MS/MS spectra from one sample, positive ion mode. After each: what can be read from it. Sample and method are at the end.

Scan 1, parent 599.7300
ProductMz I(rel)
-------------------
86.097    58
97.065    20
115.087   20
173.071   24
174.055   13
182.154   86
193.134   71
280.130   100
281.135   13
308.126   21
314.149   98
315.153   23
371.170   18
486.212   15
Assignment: Fragments with one fitting formula: 115.087 C5H11N2O+, 97.065 C6H9O+, 86.097 C5H12N+. Often a marker: 86.097 (leucine or isoleucine immonium); isomers are possible. RT = 689 s

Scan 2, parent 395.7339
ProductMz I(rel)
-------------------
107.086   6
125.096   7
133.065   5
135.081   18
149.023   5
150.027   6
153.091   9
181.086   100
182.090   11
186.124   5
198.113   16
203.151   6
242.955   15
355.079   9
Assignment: Fragments with one fitting formula: 135.081 C9H11O+, 125.096 C8H13O+, 107.086 C8H11+. RT = 684 s

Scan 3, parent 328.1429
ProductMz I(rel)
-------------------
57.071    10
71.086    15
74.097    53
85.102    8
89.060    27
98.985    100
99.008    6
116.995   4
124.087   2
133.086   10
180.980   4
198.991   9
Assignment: Fragments with one fitting formula: 133.086 C6H13O3+, 99.008 C4H3O3+, 89.060 C4H9O2+, 85.102 C6H13+, 74.097 C4H12N+, 71.086 C5H11+, 57.071 C4H9+. Often a marker: 89.060 (polyethylene glycol unit); isomers are possible. RT = 681 s

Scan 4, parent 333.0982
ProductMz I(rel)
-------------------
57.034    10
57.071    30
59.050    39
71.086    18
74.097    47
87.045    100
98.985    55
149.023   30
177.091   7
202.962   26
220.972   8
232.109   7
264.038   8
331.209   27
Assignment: Fragments with one fitting formula: 87.045 C4H7O2+, 74.097 C4H12N+, 71.086 C5H11+, 57.034 C3H5O+. RT = 681 s

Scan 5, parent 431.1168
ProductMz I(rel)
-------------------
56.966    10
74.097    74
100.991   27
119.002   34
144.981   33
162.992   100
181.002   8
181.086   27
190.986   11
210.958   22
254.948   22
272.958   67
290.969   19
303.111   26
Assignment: Fragments with one fitting formula: 74.097 C4H12N+. RT = 682 s

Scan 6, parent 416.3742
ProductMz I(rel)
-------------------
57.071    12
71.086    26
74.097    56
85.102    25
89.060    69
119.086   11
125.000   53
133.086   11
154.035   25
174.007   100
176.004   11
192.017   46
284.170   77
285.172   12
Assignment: Tentative composition C24H50NO4+. Much of the strong signal is not assigned to this ion. RT = 680 s

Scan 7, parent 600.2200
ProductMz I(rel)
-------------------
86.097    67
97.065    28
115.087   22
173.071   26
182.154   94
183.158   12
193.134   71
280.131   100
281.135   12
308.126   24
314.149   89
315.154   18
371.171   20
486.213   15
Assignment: Tentative formulas, best first: C29H34N3O11+ 0.12. Fragments with one fitting formula: 115.087 C5H11N2O+, 97.065 C6H9O+, 86.097 C5H12N+. Often a marker: 86.097 (leucine or isoleucine immonium); isomers are possible. RT = 688 s

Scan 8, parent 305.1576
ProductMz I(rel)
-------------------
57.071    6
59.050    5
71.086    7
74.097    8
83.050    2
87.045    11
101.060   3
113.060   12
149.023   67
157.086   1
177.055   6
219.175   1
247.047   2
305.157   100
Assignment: Fragments with one fitting formula: 113.060 C6H9O2+, 87.045 C4H7O2+, 74.097 C4H12N+, 71.086 C5H11+, 59.050 C3H7O+, 57.071 C4H9+. RT = 680 s

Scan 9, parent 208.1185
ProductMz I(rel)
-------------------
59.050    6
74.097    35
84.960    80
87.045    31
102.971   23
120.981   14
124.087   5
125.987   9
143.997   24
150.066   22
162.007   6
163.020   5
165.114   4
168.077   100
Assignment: Tentative composition C8H18NO5+. The call may need more than this one scan. Much of the strong signal is not assigned to this ion. RT = 686 s

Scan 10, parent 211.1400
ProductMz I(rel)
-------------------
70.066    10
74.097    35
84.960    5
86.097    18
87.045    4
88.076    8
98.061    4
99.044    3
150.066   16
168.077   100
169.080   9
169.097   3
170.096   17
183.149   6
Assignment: No confident match or formula. RT = 686 s

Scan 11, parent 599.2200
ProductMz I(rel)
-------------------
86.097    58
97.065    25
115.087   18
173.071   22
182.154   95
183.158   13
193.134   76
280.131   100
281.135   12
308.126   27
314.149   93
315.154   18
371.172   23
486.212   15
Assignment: Tentative formulas, best first: C25H35N4O13+ 0.08. Fragments with one fitting formula: 115.087 C5H11N2O+, 97.065 C6H9O+, 86.097 C5H12N+. Often a marker: 86.097 (leucine or isoleucine immonium); isomers are possible. RT = 688 s

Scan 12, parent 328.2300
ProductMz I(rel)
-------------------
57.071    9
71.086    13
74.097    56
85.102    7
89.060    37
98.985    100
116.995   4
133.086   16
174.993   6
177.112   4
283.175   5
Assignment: Fragments with one fitting formula: 89.060 C4H9O2+, 85.102 C6H13+, 74.097 C4H12N+, 71.086 C5H11+, 57.071 C4H9+. Often a marker: 89.060 (polyethylene glycol unit); isomers are possible. RT = 684 s

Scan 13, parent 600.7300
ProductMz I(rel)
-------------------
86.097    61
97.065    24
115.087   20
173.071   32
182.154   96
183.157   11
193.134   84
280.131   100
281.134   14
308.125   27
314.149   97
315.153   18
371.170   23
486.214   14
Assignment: Fragments with one fitting formula: 115.087 C5H11N2O+, 97.065 C6H9O+, 86.097 C5H12N+. Often a marker: 86.097 (leucine or isoleucine immonium); isomers are possible. RT = 688 s

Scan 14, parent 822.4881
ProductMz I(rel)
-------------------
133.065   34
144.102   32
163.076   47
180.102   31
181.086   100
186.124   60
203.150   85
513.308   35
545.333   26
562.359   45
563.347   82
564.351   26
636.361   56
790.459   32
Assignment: Fragments with one fitting formula: 144.102 C7H14NO2+. RT = 683 s

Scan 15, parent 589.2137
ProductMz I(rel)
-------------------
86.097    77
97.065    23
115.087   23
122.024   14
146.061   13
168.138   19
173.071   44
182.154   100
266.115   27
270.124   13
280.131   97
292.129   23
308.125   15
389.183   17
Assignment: Fragments with one fitting formula: 115.087 C5H11N2O+, 97.065 C6H9O+, 86.097 C5H12N+. Often a marker: 86.097 (leucine or isoleucine immonium); isomers are possible. RT = 695 s

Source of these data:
Species: Theonella swinhoei
MS platform: Q Exactive
Material: whole sponge
Strain: yellow chemotype
Data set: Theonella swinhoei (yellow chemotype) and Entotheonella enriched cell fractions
